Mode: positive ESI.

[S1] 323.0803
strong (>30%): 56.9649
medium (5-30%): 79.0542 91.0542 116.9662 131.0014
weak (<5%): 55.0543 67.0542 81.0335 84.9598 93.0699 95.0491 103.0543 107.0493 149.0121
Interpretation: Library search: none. No formula scored well. Small ions: 91.0542 C7H7+, 79.0542 C6H7+. CE 80.

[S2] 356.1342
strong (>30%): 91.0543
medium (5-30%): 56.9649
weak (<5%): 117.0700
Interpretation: Ion formula C16H22NO8+; adduct and structure open. This scan alone may not settle the call. CE 80.
Peak assignments: 91.0543 = C7H7+; 117.0700 = C9H9+

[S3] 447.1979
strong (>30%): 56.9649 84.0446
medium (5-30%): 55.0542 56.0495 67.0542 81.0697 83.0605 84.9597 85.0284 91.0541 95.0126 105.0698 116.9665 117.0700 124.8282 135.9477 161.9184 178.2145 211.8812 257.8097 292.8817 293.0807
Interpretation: Ion formula C19H31N2O10+; adduct and structure open. Likely class: Carboxylic acids and derivatives. This scan alone may not settle the call. CE 80.
Peak assignments: 55.0542 = C4H7+; 56.0495 = C3H6N+; 67.0542 = C5H7+; 81.0697 = C6H9+; 83.0605 = C4H7N2+; 84.0446 = C4H6NO+; 85.0284 = C4H5O2+; 91.0541 = C7H7+; 95.0126 = C5H3O2+; 105.0698 = C8H9+; 117.0700 = C9H9+

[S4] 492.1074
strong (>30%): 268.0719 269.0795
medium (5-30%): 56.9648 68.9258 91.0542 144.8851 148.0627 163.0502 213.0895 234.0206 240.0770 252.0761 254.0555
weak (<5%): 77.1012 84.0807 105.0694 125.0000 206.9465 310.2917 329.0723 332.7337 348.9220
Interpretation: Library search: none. No formula scored well. Small ions: 163.0502 C8H7N2O2+, 91.0542 C7H7+. CE 80.

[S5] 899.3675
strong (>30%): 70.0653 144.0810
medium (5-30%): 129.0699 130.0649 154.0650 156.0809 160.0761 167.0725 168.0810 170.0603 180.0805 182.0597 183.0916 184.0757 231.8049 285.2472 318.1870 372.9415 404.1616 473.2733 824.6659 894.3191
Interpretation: Tentative composition C42H55N6O16+. This scan alone may not settle the call. CE 80.
Peak assignments: 70.0653 = C4H8N+; 129.0699 = C10H9+; 130.0649 = C9H8N+; 144.0810 = C10H10N+; 154.0650 = C11H8N+; 156.0809 = C11H10N+; 160.0761 = C10H10NO+; 168.0810 = C12H10N+; 170.0603 = C11H8NO+; 180.0805 = C13H10N+; 182.0597 = C12H8NO+; 183.0916 = C12H11N2+; 184.0757 = C12H10NO+; 404.1616 = C23H22N3O4+; 473.2733 = C20H37N6O7+

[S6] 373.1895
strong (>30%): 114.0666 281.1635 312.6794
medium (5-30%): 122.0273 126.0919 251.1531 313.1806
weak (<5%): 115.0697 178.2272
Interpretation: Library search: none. No formula scored well. Small ions: 126.0919 C7H12NO+, 114.0666 C4H8N3O+. CE 20.

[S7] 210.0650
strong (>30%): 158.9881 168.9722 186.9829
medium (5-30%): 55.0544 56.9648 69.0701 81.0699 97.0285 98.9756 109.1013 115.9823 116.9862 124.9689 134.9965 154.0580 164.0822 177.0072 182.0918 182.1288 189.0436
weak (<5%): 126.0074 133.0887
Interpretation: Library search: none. No formula scored well. Small ions: 55.0544 C4H7+. CE 25.

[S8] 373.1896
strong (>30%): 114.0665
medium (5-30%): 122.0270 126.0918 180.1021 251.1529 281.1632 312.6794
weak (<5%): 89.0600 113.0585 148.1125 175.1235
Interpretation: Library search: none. No formula scored well. Small ions: 126.0918 C7H12NO+, 114.0665 C4H8N3O+. CE 25.

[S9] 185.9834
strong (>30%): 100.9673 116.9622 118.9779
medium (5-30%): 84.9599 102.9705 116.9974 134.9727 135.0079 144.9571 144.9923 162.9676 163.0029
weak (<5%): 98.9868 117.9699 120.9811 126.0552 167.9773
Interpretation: Likely inorganic or metal-containing ion. CE 20.

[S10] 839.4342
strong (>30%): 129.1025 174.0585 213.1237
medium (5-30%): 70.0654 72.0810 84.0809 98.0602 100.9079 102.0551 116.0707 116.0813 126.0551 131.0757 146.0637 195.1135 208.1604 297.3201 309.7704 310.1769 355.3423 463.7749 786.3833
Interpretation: C38H63N8O11S+; most likely C38H62N8O11S as [M+H]+. No structure assigned. CE 40.
Peak assignments: 70.0654 = C4H8N+; 72.0810 = C4H10N+; 84.0809 = C5H10N+; 98.0602 = C5H8NO+; 102.0551 = C4H8NO2+; 116.0707 = C5H10NO2+; 116.0813 = C4H10N3O+; 126.0551 = C6H8NO2+; 129.1025 = C6H13N2O+; 146.0637 = C6H12NOS+; 174.0585 = C7H12NO2S+; 310.1769 = C15H24N3O4+
Chance of each structure for C38H62N8O11S [M+H]+: CSCCC(NC(C)=O)C(=O)NC(CCC(=O)O)C(=O)NC(C(=O)NC(CCCCN)C(=O)N1CCCC1C(=O)N1CCCC1C(=O)N1CCCC1C(=O)O)C(C)C (in silico) 0.17; none of these 0.83

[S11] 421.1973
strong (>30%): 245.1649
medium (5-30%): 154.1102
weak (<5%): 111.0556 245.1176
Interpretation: Tentative composition C21H29N2O7+. CE 50.
Peak assignments: 245.1176 = C15H17O3+ (loss of C6H12N2O4); 245.1649 = C15H21N2O+ (loss of C6H8O6)

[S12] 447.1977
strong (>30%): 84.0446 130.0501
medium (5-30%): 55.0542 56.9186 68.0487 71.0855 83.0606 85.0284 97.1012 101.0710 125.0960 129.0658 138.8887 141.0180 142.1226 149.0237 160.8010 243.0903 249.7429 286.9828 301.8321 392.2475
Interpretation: Tentative composition C19H31N2O10+. CE 50.
Peak assignments: 55.0542 = C4H7+; 68.0487 = C4H6N+; 71.0855 = C5H11+; 83.0606 = C4H7N2+; 84.0446 = C4H6NO+; 85.0284 = C4H5O2+; 97.1012 = C7H13+; 101.0710 = C4H9N2O+; 125.0960 = C8H13O+; 129.0658 = C5H9N2O2+; 130.0501 = C5H8NO3+; 141.0180 = C6H5O4+; 142.1226 = C8H16NO+; 149.0237 = C8H5O3+; 243.0903 = C14H13NO3+•

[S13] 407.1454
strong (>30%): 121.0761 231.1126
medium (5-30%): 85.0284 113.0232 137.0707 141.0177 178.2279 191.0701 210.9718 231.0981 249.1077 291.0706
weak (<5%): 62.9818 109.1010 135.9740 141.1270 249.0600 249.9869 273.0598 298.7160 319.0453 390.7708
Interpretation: Tentative composition C19H23N2O8+. CE 40.
Peak assignments: 85.0284 = C4H5O2+; 109.1010 = C8H13+; 113.0232 = C5H5O3+; 121.0761 = C7H9N2+; 137.0707 = C7H9N2O+; 141.0177 = C6H5O4+; 141.1270 = C9H17O+; 191.0701 = C11H11O3+; 231.0981 = C9H15N2O5+ (loss of C10H8O3); 231.1126 = C13H15N2O2+ (loss of C6H8O6); 249.0600 = C9H13O8+ (loss of C10H10N2); 249.1077 = C9H17N2O6+ (loss of C10H6O2); 319.0453 = C15H11O8+ (loss of C4H12N2)

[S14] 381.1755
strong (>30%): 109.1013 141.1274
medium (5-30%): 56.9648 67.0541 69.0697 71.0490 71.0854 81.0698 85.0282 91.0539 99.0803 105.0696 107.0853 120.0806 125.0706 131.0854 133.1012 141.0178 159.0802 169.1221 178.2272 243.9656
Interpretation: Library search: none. Tentative formulas, best first: C16H29O10+ (80% of fragment height). Top candidate: [M+H]+ of C16H28O10. Assuming C16H29O10+: assigned ions: 169.1221 C10H17O2+, 159.0802 C11H11O+, 141.1274 C9H17O+, 141.0178 C6H5O4+, 133.1012 C10H13+, 131.0854 C10H11+, 109.1013 C8H13+, 107.0853 C8H11+, 105.0696 C8H9+, 99.0803 C6H11O+, 91.0539 C7H7+, 85.0282 C4H5O2+, 81.0698 C6H9+, 71.0854 C5H11+, 71.0490 C4H7O+, 69.0697 C5H9+, 67.0541 C5H7+. CE 50.

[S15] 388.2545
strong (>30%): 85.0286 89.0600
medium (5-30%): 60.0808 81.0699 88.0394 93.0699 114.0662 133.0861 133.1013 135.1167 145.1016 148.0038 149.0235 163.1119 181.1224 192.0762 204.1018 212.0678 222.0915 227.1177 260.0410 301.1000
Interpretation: Likely Octaethylene glycol, OCCOCCOCCOCCOCCOCCOCCOCCO (C16H34O9, [M+NH4]+). CE 40.
Peak assignments: 81.0699 = C6H9+; 85.0286 = C4H5O2+; 89.0600 = C4H9O2+ (*CCOCCO); 93.0699 = C7H9+; 133.0861 = C6H13O3+ (*CCOCCOCCO); 133.1013 = C10H13+; 135.1167 = C10H15+; 145.1016 = C11H13+; 149.0235 = C8H5O3+; 163.1119 = C11H15O+; 181.1224 = C11H17O2+; 204.1018 = C12H14NO2+ (loss of C4H24O7)
Chance of each structure for C16H34O9 [M+NH4]+: Octaethylene glycol, OCCOCCOCCOCCOCCOCCOCCOCCO 0.80; none of these 0.20

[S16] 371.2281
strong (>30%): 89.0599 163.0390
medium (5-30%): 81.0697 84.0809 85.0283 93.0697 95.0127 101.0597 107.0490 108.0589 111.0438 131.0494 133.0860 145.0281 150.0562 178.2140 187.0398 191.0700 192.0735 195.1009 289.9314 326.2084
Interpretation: Tentatively Octaethylene glycol, OCCOCCOCCOCCOCCOCCOCCOCCO (C16H34O9, [M+H]+). This scan alone may not settle the call. CE 40.
Peak assignments: 81.0697 = C6H9+; 85.0283 = C4H5O2+; 89.0599 = C4H9O2+; 93.0697 = C7H9+; 95.0127 = C5H3O2+; 101.0597 = C5H9O2+; 107.0490 = C7H7O+; 111.0438 = C6H7O2+; 131.0494 = C9H7O+; 133.0860 = C6H13O3+; 145.0281 = C9H5O2+; 163.0390 = C9H7O3+; 191.0700 = C11H11O3+ (loss of C5H24O6); 195.1009 = C11H15O3+ (loss of C5H20O6)
Chance of each structure for C16H34O9 [M+H]+: Octaethylene glycol, OCCOCCOCCOCCOCCOCCOCCOCCO 0.63; none of these 0.37

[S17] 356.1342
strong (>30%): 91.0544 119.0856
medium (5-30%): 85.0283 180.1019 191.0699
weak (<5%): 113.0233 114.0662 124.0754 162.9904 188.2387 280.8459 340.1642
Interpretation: Tentative composition C16H22NO8+. CE 40.
Peak assignments: 85.0283 = C4H5O2+; 91.0544 = C7H7+; 119.0856 = C9H11+; 180.1019 = C10H14NO2+ (loss of C6H8O6); 191.0699 = C11H11O3+ (loss of C5H11NO5)

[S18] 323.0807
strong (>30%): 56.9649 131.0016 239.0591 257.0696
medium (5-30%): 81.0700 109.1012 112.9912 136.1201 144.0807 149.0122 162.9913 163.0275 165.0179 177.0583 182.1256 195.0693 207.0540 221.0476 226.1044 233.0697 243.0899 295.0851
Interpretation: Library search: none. No formula scored well. Neutral losses: CO to 295.0851. Small ions: 144.0807 C10H10N+, 109.1012 C8H13+, 81.0700 C6H9+. CE 40.

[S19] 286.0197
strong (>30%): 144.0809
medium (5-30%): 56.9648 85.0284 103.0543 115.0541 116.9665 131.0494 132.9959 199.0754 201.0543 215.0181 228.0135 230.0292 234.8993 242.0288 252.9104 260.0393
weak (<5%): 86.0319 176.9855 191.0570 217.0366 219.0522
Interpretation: Tentative composition C10H13BrN3O2+. CE 40.
Peak assignments: 85.0284 = C4H5O2+; 103.0543 = C8H7+ (loss of C2H6BrN3O2); 115.0541 = C9H7+ (loss of CH6BrN3O2); 131.0494 = C9H7O+ (loss of CH6BrN3O); 144.0809 = C10H10N+ (loss of H3BrN2O2); 215.0181 = C8H12BrN2+ (loss of C2HNO2); 228.0135 = C8H11BrN3+ (loss of C2H2O2); 230.0292 = C8H13BrN3+ (loss of C2O2); 242.0288 = C9H13BrN3+ (loss of CO2)

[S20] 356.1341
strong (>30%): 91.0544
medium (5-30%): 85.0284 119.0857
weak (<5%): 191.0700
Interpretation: Tentative composition C16H22NO8+. CE 50.
Peak assignments: 85.0284 = C4H5O2+; 91.0544 = C7H7+; 119.0857 = C9H11+; 191.0700 = C11H11O3+ (loss of C5H11NO5)

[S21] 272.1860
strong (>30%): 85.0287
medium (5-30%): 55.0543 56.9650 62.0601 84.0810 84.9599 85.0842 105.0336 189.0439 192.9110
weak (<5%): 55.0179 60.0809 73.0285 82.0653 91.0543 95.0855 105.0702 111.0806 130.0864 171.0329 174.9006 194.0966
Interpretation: Tentatively the lipid CAR 7:1 (C14H26NO4, [M]+). CE 40.
Peak assignments: 55.0179 = C3H3O+; 55.0543 = C4H7+; 62.0601 = C2H8NO+; 84.0810 = C5H10N+ (loss of C9H16O4); 85.0287 = C4H5O2+ (loss of C10H21NO2); 105.0336 = C7H5O+ (loss of C7H21NO3); 111.0806 = C7H11O+ (loss of C7H15NO3)

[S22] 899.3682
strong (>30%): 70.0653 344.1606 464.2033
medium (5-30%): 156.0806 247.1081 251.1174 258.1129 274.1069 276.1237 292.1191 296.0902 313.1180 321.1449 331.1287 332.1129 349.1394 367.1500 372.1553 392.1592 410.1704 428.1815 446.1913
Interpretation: Tentative composition C42H55N6O16+. This scan alone may not settle the call. CE 30.
Peak assignments: 70.0653 = C4H8N+; 156.0806 = C11H10N+; 247.1081 = C13H15N2O3+; 251.1174 = C16H15N2O+; 258.1129 = C15H16NO3+; 276.1237 = C15H18NO4+; 313.1180 = C17H17N2O4+; 321.1449 = C16H21N2O5+; 331.1287 = C17H19N2O5+; 332.1129 = C17H18NO6+; 344.1606 = C18H22N3O4+; 349.1394 = C17H21N2O6+; 367.1500 = C17H23N2O7+; 372.1553 = C19H22N3O5+; 410.1704 = C20H22N6O4+•; 428.1815 = C22H26N3O6+; 446.1913 = C34H24N+; 464.2033 = C22H30N3O8+

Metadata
Organism listed for the study: Homo sapiens
Dataset: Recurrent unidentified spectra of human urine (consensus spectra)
